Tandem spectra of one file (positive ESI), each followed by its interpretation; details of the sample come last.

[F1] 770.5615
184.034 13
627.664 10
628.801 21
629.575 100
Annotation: Best ion formula, uncertain: C43H79NO8P+. Eluted at 21.2 min.

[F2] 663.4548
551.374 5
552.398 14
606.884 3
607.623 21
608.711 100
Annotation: The ion is C42H64O4P+. A better scan would help confirm this. Some main peaks are unassigned, so the spectrum may be mixed. Eluted at 21.3 min.

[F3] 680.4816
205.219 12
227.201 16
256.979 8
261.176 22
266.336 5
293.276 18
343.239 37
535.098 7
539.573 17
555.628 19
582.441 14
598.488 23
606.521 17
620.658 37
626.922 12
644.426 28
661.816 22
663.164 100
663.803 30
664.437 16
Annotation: Best ion formula, uncertain: C42H67NO4P+. Another ion of the same compound would help confirm this. Some main peaks are unassigned, so the spectrum may be mixed. Eluted at 21.3 min.

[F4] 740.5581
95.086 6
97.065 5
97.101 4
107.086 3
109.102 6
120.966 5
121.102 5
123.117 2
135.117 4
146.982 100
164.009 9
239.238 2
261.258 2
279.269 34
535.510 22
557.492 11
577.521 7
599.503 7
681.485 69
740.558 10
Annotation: Neutral losses: C3H9N to 681.485. Ion C40H80NNaO7P+, likely [M+Na]+ of C40H80NO7P; structure open. Likely class: Glycerophospholipids. Estimated probability 0.88. Eluted at 21.4 min.

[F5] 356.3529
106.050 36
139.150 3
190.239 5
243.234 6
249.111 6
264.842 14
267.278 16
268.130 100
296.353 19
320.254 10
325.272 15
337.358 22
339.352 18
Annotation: The ion is C22H46NO2+. Some main peaks are unassigned, so the spectrum may be mixed. Eluted at 21.4 min.

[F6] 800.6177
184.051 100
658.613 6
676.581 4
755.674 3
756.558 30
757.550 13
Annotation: Best ion formula, uncertain: C45H87NO8P+. Eluted at 21.6 min.

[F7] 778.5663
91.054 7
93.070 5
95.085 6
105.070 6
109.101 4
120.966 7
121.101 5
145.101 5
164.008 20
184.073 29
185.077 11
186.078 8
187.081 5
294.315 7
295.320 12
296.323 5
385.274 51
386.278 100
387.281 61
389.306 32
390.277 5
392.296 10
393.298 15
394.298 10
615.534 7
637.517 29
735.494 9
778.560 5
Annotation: Fragments with one fitting formula: 145.101 C11H13+, 121.101 C9H13+, 105.070 C8H9+, 95.085 C7H11+, 91.054 C7H7+. Eluted at 21.6 min.

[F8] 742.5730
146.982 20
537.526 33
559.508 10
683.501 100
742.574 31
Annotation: Neutral losses: C3H9N to 683.501. Ion C40H82NNaO7P+, likely [M+Na]+ of C40H82NO7P; structure open. Likely class: Glycerophospholipids. Estimated probability 0.95. Eluted at 21.6 min.

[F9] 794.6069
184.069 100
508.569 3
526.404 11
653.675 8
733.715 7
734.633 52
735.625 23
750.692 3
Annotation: Best ion formula, uncertain: C46H85NO7P+. Eluted at 21.7 min.

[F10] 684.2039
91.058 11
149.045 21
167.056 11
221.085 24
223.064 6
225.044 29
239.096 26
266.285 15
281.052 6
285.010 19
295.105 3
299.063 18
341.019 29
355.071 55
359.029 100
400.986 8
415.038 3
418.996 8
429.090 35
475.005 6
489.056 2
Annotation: Likely siloxane background ion. Estimated probability 0.95. Eluted at 21.9 min.

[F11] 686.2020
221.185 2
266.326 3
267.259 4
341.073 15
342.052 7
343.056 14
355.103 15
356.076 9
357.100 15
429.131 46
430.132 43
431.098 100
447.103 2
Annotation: Likely siloxane background ion. A better scan would help confirm this. Estimated probability 0.93. Eluted at 21.9 min.

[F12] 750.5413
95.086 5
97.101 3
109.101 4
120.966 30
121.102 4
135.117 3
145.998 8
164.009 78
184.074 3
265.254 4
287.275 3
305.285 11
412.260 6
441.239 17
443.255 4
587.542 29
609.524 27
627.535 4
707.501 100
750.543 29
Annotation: Neutral losses: C2H8NO4P to 609.524. Probably PE O-36:3, C41H78NO7P, as [M+Na]+. Another ion of the same compound would help confirm this. Estimated probability 0.72. Eluted at 22.1 min.

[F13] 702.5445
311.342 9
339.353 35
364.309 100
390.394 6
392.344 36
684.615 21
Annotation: The ion is C39H77NO7P+. A better scan would help confirm this. Eluted at 22.1 min.

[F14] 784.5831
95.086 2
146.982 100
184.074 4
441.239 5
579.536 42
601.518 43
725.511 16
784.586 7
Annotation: Neutral losses: C3H9N to 725.511. Best ion formula, uncertain: C42H84NNaO8P+. Likely class: Glycerophospholipids. Estimated probability 0.63. Eluted at 22.1 min.

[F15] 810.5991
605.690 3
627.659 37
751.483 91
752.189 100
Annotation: The ion is C44H86NNaO8P+. A better scan would help confirm this. Some main peaks are unassigned, so the spectrum may be mixed. Eluted at 22.2 min.

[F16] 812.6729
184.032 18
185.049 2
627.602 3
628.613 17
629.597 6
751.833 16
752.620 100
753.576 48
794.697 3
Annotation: Probably SM 42:3;O2, C47H91N2O6P, as [M+H]+. The selected precursor is its M+1 isotope peak. Estimated probability 0.76. Eluted at 22.4 min.

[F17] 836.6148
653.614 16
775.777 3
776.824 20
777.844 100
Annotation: Best ion formula, uncertain: C46H88NNaO8P+. A better scan would help confirm this. Some main peaks are unassigned, so the spectrum may be mixed. Eluted at 22.4 min.

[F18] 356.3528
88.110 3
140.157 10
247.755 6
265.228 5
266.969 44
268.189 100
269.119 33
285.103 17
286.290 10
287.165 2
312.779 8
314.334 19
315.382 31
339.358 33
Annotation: The ion is C22H46NO2+. Some main peaks are unassigned, so the spectrum may be mixed. Eluted at 22.4 min.

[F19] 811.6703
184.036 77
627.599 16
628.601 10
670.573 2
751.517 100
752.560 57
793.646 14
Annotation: Best ion formula, uncertain: C47H92N2O6P+. Some main peaks are unassigned, so the spectrum may be mixed. Eluted at 22.5 min.

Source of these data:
Organism or sample type: Homo sapiens
Mass spectrometer: LTQ Orbitrap Velos
Material: cells
Treatment: viral protein NSP1 plasmid
Strain: HEK293T
Time: 48 h
Title: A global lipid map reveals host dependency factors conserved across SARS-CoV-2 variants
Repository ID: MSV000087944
